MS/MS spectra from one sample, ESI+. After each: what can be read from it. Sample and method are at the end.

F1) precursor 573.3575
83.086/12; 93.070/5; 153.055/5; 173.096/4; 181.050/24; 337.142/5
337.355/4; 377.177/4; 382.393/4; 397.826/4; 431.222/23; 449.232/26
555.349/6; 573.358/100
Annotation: Tentative composition C37H49O5+. Estimated probability 0.67. tR 14.9 min.
Assigned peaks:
- 83.086: C6H11+
- 93.070: C7H9+
- 153.055: C8H9O3+
- 173.096: C12H13O+
- 181.050: C9H9O4+
- 337.142: C21H21O4+
- 431.222: C28H31O4+
- 449.232: C28H33O5+
- 555.349: C37H47O4+ loss of H2O
- 573.358: C37H49O5+ (precursor)

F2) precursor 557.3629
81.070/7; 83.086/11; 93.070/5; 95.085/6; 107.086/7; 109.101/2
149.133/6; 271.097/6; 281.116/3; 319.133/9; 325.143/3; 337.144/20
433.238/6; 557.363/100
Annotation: Candidate ion formulas, none certain: C37H49O4+ (score 0.63, explains 90%). The first would be C37H48O4 as [M+H]+. If C37H49O4+: main product ions: 433.238 C28H33O4+, 337.144 C21H21O4+, 325.143 C20H21O4+, 319.133 C21H19O3+, 281.116 C18H17O3+, 271.097 C16H15O4+, 149.133 C11H17+, 109.101 C8H13+, 107.086 C8H11+, 95.085 C7H11+, 93.070 C7H9+, 83.086 C6H11+, 81.070 C6H9+. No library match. tR 15.0 min.

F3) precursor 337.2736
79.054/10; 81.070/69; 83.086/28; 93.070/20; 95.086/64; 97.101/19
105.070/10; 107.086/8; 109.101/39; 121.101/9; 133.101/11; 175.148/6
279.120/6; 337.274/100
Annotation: A weak lead: MG 18:2, C21H38O4, [M+H-H2O]+. Estimated probability 0.57. tR 15.4 min.
Assigned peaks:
- 79.054: C6H7+
- 81.070: C6H9+
- 83.086: C6H11+
- 93.070: C7H9+
- 95.086: C7H11+
- 97.101: C7H13+
- 105.070: C8H9+
- 107.086: C8H11+
- 109.101: C8H13+
- 121.101: C9H13+
- 133.101: C10H13+
- 175.148: C13H19+
- 337.274: C21H37O3+ (precursor)

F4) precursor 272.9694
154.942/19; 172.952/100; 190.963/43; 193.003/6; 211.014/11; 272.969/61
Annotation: Likely inorganic or metal-containing ion. Estimated probability 0.80. tR 15.6 min.

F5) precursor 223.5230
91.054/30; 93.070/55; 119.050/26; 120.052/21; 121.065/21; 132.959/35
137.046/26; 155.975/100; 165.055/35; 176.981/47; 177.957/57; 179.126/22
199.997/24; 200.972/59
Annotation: No formula scored well. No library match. tR 15.6 min.

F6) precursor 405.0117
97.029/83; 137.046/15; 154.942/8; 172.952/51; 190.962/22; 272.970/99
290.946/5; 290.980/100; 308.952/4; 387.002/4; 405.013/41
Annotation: Likely inorganic or metal-containing ion. Estimated probability 0.80. tR 15.7 min.

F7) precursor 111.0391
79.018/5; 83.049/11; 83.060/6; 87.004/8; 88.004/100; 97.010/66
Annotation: No formula scored well. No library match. tR 15.8 min.

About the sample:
Sample origin: Ampelomyces
Mass spectrometer: Q Exactive
Time: 1 month
Material: fungal Mycelia
Extract: methanol-water (1:1)
Method: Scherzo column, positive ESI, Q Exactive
Study: Tomato Endophyte Positive Mode
Repository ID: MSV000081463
